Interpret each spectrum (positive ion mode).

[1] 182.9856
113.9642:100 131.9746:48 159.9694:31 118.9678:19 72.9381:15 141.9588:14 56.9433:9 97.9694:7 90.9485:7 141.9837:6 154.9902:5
Likely inorganic or metal-containing ion. RT 401 s.

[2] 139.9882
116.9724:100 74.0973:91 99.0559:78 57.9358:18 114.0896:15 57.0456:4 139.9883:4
No formula scored well. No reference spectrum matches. RT 402 s.

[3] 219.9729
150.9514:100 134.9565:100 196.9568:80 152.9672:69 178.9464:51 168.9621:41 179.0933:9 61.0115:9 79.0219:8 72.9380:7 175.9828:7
Likely inorganic or metal-containing ion. RT 402 s.

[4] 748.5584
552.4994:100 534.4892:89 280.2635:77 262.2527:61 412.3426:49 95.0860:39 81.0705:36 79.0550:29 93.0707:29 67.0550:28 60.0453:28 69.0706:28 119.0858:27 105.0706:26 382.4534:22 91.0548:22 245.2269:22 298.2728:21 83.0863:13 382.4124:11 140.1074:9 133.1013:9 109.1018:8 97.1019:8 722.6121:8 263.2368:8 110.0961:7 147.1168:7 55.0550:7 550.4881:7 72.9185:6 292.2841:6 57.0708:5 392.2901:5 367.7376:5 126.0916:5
Ion formula probably C40H78NO11+. Another ion of the same compound would help confirm this. RT 402 s.
Peaks: 55.0550: C4H7+; 57.0708: C4H9+; 60.0453: C2H6NO+; 67.0550: C5H7+; 69.0706: C5H9+; 79.0550: C6H7+; 81.0705: C6H9+; 83.0863: C6H11+; 91.0548: C7H7+; 93.0707: C7H9+; 95.0860: C7H11+; 97.1019: C7H13+; 105.0706: C8H9+; 109.1018: C8H13+; 110.0961: C7H12N+; 119.0858: C9H11+; 126.0916: C7H12NO+; 133.1013: C10H13+; 140.1074: C8H14NO+; 147.1168: C11H15+; 245.2269: C18H29+; 262.2527: C18H32N+; 263.2368: C18H31O+; 280.2635: C18H34NO+; 298.2728: C18H36NO2+; 412.3426: C24H46NO4+; 534.4892: C34H64NO3+; 550.4881: C34H64NO4+; 552.4994: C34H66NO4+

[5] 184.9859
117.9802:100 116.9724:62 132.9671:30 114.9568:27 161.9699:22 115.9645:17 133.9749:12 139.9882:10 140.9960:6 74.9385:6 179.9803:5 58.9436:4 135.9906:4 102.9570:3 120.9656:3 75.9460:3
Likely inorganic or metal-containing ion. RT 403 s.

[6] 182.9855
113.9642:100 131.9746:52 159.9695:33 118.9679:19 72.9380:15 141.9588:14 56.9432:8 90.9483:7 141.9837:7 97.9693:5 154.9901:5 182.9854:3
Likely inorganic or metal-containing ion. RT 404 s.

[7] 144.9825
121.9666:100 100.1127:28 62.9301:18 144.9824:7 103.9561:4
Likely inorganic or metal-containing ion. RT 405 s.

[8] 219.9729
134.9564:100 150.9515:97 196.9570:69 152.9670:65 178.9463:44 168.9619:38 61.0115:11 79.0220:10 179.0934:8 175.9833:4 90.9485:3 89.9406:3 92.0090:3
Likely inorganic or metal-containing ion. RT 405 s.

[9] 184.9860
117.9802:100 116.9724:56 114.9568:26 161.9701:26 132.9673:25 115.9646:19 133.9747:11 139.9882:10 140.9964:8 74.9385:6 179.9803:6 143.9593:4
Likely inorganic or metal-containing ion. RT 406 s.

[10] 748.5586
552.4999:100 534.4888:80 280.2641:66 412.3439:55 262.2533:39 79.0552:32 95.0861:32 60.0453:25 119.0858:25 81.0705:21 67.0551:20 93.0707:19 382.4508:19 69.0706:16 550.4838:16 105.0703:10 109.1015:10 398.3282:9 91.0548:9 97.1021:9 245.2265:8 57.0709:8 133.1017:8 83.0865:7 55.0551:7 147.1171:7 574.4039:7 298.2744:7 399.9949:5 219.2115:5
Ion formula probably C40H78NO11+. Another ion of the same compound would help confirm this. RT 406 s.
Peaks: 55.0551: C4H7+; 57.0709: C4H9+; 60.0453: C2H6NO+; 67.0551: C5H7+; 69.0706: C5H9+; 79.0552: C6H7+; 81.0705: C6H9+; 83.0865: C6H11+; 91.0548: C7H7+; 93.0707: C7H9+; 95.0861: C7H11+; 97.1021: C7H13+; 105.0703: C8H9+; 109.1015: C8H13+; 119.0858: C9H11+; 133.1017: C10H13+; 147.1171: C11H15+; 219.2115: C16H27+; 245.2265: C18H29+; 262.2533: C18H32N+; 280.2641: C18H34NO+; 298.2744: C18H36NO2+; 398.3282: C23H44NO4+; 412.3439: C24H46NO4+; 534.4888: C34H64NO3+; 550.4838: C34H64NO4+; 552.4999: C34H66NO4+

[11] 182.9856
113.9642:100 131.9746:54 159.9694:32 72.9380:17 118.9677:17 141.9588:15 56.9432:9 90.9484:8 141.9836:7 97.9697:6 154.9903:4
Likely inorganic or metal-containing ion. RT 406 s.

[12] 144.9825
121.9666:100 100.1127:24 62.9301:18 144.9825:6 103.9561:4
Likely inorganic or metal-containing ion. RT 407 s.

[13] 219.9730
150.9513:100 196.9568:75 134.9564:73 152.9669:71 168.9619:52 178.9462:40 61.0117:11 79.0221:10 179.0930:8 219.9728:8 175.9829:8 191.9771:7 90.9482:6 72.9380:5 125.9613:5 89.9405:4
Likely inorganic or metal-containing ion. RT 408 s.

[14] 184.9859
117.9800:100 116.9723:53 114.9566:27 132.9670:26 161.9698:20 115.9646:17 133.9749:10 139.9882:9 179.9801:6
Likely inorganic or metal-containing ion. RT 409 s.

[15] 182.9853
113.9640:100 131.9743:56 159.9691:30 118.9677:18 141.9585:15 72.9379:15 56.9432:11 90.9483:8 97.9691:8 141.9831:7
Likely inorganic or metal-containing ion. RT 409 s.

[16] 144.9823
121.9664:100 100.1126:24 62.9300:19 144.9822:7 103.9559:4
Likely inorganic or metal-containing ion. A better scan would help confirm this. RT 410 s.

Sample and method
Species: Ficus exasperata
Mass spectrometer: Q Exactive
Study design: A toy ecometabolomics dataset of leaf extracts from many tropical plant species, each species sampled once or twice. It was built for a workshop on synthesising plant metabolomics with biodiversity and ecology. There is no treatment contrast.
Sample metadata: material: leaves; extract: ethyl acetate (100%); method: Q Exactive, reverse phase C18, ESI positive
Title: sdiv ecometabolomics toydataset
